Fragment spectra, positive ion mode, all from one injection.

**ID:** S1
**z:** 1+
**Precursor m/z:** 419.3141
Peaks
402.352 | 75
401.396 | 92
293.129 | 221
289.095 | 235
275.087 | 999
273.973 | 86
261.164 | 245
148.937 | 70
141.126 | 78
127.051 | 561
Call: Composition C26H43O4+; not identified further. A better scan would help confirm this. Some main peaks are unassigned, so the spectrum may be mixed. RT 38.2 min.

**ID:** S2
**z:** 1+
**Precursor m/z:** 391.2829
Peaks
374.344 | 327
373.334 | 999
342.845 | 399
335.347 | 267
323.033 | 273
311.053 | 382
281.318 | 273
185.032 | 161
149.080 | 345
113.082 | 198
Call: Best ion formula, uncertain: C24H39O4+. A better scan would help confirm this. Some main peaks are unassigned, so the spectrum may be mixed. RT 36.9 min.

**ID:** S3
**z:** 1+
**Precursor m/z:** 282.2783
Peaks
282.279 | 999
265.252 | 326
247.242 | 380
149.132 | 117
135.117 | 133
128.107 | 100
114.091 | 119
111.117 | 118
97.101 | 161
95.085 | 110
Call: Tentatively the lipid FA 18:1 amide (C18H35NO, [M+H]+). Confidence 0.51. RT 39.0 min.
Peaks: 95.085: C7H11+; 97.101: C7H13+; 111.117: C8H15+; 114.091: C6H12NO+; 128.107: C7H14NO+; 135.117: C10H15+; 149.132: C11H17+; 247.242: C18H31+ (loss of H2O + NH3); 265.252: C18H33O+ (loss of NH3); 282.279: precursor

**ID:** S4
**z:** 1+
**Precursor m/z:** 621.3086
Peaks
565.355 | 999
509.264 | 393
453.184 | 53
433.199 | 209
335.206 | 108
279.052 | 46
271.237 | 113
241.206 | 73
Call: Composition C33H51O7P2+; not identified further. A better scan would help confirm this. RT 39.5 min.

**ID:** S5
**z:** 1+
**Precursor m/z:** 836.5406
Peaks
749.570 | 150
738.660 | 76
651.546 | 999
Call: Best ion formula, uncertain: C46H79NO10P+. A better scan would help confirm this. Confidence 0.75. RT 39.0 min.
Peaks: 651.546: C40H76O4P+

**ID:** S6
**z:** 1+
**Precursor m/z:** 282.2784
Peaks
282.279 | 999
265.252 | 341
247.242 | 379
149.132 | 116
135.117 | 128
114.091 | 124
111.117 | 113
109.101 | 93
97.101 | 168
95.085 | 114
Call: Tentatively the lipid FA 18:1 amide (C18H35NO, [M+H]+). Confidence 0.53. RT 37.9 min.
Peaks: 95.085: C7H11+; 97.101: C7H13+; 109.101: C8H13+; 111.117: C8H15+; 114.091: C6H12NO+; 135.117: C10H15+; 149.132: C11H17+; 247.242: C18H31+ (loss of H2O + NH3); 265.252: C18H33O+ (loss of NH3); 282.279: precursor

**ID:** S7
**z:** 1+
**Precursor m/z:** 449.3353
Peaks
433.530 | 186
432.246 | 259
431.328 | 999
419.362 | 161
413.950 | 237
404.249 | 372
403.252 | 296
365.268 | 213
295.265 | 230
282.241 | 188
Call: Best ion formula, uncertain: C26H45N2O4+. RT 37.2 min.

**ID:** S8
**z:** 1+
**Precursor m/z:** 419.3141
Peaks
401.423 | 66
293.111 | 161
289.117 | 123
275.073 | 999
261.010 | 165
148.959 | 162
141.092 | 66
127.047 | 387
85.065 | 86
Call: Best ion formula, uncertain: C26H43O4+. A better scan would help confirm this. Some main peaks are unassigned, so the spectrum may be mixed. RT 39.3 min.

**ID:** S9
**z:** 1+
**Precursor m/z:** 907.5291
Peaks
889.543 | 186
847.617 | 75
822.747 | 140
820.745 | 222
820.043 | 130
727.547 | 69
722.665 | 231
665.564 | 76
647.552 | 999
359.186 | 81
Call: Best ion formula, uncertain: C49H80O13P+. A better scan would help confirm this. Confidence 0.70. RT 38.8 min.
Peaks: 727.547: C45H75O7+

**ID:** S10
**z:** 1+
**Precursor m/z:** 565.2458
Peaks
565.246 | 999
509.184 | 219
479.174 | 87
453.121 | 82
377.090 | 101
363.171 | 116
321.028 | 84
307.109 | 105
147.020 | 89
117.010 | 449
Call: Candidate ion formulas, none certain: C29H43O7P2+ (score 0.19, explains 100%). Mass differences fit C4H8 to 509.184. RT 38.1 min.

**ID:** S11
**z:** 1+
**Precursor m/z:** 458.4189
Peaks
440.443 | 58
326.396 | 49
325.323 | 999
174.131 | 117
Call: Composition C27H56NO4+; not identified further. A better scan would help confirm this. Some main peaks are unassigned, so the spectrum may be mixed. RT 39.2 min.

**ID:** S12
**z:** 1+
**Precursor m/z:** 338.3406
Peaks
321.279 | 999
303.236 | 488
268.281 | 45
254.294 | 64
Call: Composition C22H44NO+; not identified further. A better scan would help confirm this. Some main peaks are unassigned, so the spectrum may be mixed. RT 37.4 min.

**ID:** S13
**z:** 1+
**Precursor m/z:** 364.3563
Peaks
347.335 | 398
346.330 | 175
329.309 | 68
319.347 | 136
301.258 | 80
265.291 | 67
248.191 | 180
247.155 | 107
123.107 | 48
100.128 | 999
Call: Best ion formula, uncertain: C24H46NO+. A better scan would help confirm this. Some main peaks are unassigned, so the spectrum may be mixed. RT 38.6 min.

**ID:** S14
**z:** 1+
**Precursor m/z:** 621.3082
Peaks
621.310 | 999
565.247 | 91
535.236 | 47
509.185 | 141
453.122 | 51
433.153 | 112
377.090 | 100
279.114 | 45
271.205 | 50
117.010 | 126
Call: Tentatively CC(C)(C)c1ccc(OP2OCC3(CO2)COP(=O)(Oc2ccc(C(C)(C)C)cc2C(C)(C)C)OC3)c(C(C)(C)C)c1 (C33H50O7P2, [M+H]+). Confidence 0.55. RT 38.3 min.
Peaks: 271.205: C19H27O+; 279.114: C15H20O3P+; 377.090: C15H23O7P2+; 433.153: C19H31O7P2+; 453.122: C21H27O7P2+; 509.185: C25H35O7P2+; 535.236: C28H41O6P2+ (loss of C5H10O); 565.247: C29H43O7P2+ (loss of C4H8); 621.310: precursor
Structure candidates for C33H50O7P2 [M+H]+, most likely first: CC(C)(C)c1ccc(OP2OCC3(CO2)COP(=O)(Oc2ccc(C(C)(C)C)cc2C(C)(C)C)OC3)c(C(C)(C)C)c1 55%; other 45%

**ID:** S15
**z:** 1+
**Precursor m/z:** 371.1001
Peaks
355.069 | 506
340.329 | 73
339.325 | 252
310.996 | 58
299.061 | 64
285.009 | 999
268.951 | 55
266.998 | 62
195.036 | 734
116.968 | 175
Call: Likely siloxane background ion. A better scan would help confirm this. Confidence 0.93. RT 39.6 min.

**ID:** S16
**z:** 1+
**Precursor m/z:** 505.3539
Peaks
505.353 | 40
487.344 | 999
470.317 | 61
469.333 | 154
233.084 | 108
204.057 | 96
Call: Candidate ion formulas, none certain: C30H50ClN2O2+ (score 0.15, explains 100%). Mass differences fit H2O to 487.344, 2 H2O to 469.333. RT 37.7 min.

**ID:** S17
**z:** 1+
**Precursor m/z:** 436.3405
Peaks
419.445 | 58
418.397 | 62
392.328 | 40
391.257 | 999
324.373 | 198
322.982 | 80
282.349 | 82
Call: Best ion formula, uncertain: C26H46NO4+. A better scan would help confirm this. Some main peaks are unassigned, so the spectrum may be mixed. RT 38.4 min.

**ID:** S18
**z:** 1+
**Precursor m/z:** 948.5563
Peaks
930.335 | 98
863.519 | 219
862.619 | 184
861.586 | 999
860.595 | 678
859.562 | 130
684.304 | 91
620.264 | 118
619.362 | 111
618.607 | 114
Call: Best ion formula, uncertain: C51H83NO13P+. Another ion of the same compound would help confirm this. RT 37.5 min.

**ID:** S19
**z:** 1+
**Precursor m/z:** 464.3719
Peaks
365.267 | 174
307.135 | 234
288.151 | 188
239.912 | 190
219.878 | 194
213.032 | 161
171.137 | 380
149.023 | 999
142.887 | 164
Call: Likely formula C28H46O4 ([M+NH4]+, ion C28H50NO4+). Confidence 0.70. RT 37.3 min.
Peaks: 149.023: C8H5O3+; 171.137: C10H19O2+; 365.267: C22H37O4+ (loss of C6H13N)
Structure candidates for C28H46O4 [M+NH4]+, most likely first: Didecyl phthalate, CCCCCCCCCCOC(=O)c1ccccc1C(=O)OCCCCCCCCCC 30%; other 70%

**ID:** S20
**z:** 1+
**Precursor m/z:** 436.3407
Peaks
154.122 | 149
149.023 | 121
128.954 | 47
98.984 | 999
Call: Best ion formula, uncertain: C26H46NO4+. A better scan would help confirm this. Some main peaks are unassigned, so the spectrum may be mixed. RT 37.3 min.

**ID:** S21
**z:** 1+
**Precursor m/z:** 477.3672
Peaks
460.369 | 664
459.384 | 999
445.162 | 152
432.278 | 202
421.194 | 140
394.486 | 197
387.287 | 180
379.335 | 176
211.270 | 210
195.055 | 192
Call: Best ion formula, uncertain: C28H49N2O4+. A better scan would help confirm this. RT 37.9 min.

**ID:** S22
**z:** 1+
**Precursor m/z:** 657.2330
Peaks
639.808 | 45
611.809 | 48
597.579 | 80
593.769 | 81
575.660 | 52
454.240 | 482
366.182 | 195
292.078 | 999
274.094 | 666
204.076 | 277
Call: Likely formula C25H42N2O19 ([M+H-H2O]+, ion C25H41N2O18+). A better scan would help confirm this. Confidence 0.93. RT 38.5 min.
Peaks: 274.094: C14H14N2O4+•; 292.078: C11H16O9+•; 366.182: C23H26O4+•
Structure candidates for C25H42N2O19 [M+H-H2O]+, most likely first: Adgggg, CC(=O)NC1C(O)CC(OC2C(O)C(CO)OC(OC3C(O)C(CO)OC(O)C3NC(C)=O)C2O)(C(=O)O)OC1C(O)C(O)CO 26%; CC(=O)NC1C(O)CC(OC2C(O)C(CO)OC(OC3C(O)C(O)OC(CO)C3O)C2NC(C)=O)(C(=O)O)OC1C(O)C(O)CO 6%; CC(=O)NC1C(O)CC(OC2C(O)C(CO)OC(OC3C(CO)OC(O)C(O)C3O)C2NC(C)=O)(C(=O)O)OC1C(O)C(O)CO 5%; 3-Sialyl-N-acetyllactosamine, CC(=O)NC1OC(CO)C(OC2OC(CO)C(O)C(OC3(C(=O)O)CC(O)C(NC(C)=O)C(C(O)C(O)CO)O3)C2O)C(O)C1O 4%; beta-Galp-(1->3)-[beta-Neup5Ac-(2->6)]-GalpNAc, CC(=O)NC1C(O)CC(OCC2OC(O)C(NC(C)=O)C(OC3OC(CO)C(O)C(O)C3O)C2O)(C(=O)O)OC1C(O)C(O)CO 4%; other 55%

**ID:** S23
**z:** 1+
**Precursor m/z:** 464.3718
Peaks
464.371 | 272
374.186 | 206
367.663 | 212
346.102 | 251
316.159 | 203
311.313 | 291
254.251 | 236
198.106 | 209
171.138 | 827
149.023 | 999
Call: Composition C28H50NO4+; not identified further. RT 38.4 min.

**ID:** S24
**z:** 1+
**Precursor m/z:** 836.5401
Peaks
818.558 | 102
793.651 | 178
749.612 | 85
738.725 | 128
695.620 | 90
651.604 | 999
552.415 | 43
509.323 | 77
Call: Best ion formula, uncertain: C46H79NO10P+. A better scan would help confirm this. Confidence 0.79. RT 36.9 min.
Peaks: 552.415: C32H59NO4P+; 651.604: C45H79O2+

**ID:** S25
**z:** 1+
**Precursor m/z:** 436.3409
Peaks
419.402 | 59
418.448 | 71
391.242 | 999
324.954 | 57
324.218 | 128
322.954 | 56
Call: Best ion formula, uncertain: C26H46NO4+. A better scan would help confirm this. Some main peaks are unassigned, so the spectrum may be mixed. RT 39.4 min.

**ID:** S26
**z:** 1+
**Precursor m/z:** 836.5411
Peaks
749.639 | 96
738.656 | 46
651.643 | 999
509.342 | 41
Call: Composition C46H79NO10P+; not identified further. A better scan would help confirm this. Some main peaks are unassigned, so the spectrum may be mixed. RT 38.0 min.

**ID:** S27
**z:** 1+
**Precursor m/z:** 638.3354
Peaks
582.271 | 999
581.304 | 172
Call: Best ion formula, uncertain: C33H54NO7P2+. Another ion of the same compound would help confirm this. Confidence 0.51. RT 38.4 min.
Peaks: 581.304: C30H49NO6P2+•; 582.271: C29H46NO7P2+ (loss of C4H8)

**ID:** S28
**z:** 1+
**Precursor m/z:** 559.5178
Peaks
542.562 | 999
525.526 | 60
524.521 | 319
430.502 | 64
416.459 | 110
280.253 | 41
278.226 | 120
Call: Best ion formula, uncertain: C36H67N2O2+. A better scan would help confirm this. Some main peaks are unassigned, so the spectrum may be mixed. RT 37.8 min.

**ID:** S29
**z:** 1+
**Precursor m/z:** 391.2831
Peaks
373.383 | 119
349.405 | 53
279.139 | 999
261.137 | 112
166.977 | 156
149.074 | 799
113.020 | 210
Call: Best ion formula, uncertain: C24H39O4+. A better scan would help confirm this. Some main peaks are unassigned, so the spectrum may be mixed. RT 39.0 min.

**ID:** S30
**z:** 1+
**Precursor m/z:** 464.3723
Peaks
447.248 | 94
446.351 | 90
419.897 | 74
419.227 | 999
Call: Best ion formula, uncertain: C28H50NO4+. A better scan would help confirm this. Some main peaks are unassigned, so the spectrum may be mixed. RT 39.5 min.

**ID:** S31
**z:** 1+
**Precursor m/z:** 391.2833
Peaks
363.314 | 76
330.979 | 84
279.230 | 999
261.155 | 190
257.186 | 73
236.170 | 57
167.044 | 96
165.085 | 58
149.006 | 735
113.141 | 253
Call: Best ion formula, uncertain: C24H39O4+. RT 38.0 min.

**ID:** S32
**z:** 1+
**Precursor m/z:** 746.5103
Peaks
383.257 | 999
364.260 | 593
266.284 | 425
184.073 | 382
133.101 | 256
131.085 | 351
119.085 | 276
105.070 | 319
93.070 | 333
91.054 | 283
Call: Best ion formula, uncertain: C43H73NO7P+. Confidence 0.68. RT 38.9 min.
Peaks: 91.054: C7H7+; 93.070: C7H9+; 105.070: C8H9+; 119.085: C9H11+; 131.085: C10H11+; 133.101: C10H13+; 184.073: C5H15NO4P+; 266.284: C18H36N+; 364.260: C18H39NO4P+; 383.257: C25H35O3+

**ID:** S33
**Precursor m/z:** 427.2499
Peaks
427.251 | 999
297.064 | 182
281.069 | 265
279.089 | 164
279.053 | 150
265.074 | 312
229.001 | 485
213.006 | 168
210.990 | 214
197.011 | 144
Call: Not annotated. RT 37.2 min.

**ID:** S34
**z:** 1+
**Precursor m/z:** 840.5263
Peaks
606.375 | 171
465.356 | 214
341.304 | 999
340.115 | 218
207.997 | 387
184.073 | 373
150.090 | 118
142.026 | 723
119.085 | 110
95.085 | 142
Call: Fragments with one fitting formula: 119.085 C9H11+, 95.085 C7H11+. RT 37.6 min.

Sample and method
Species: Mus musculus
Acquired on: LTQ Orbitrap Velos
Run details: treatment: mock (PBS); strain: C57BL/6J; material: brain cortex; time: 6 days; extract: MPLEx chloroform/methanol, lipid phase; method: LC-MS/MS lipidomics, positive mode, C18 150 mm
Title: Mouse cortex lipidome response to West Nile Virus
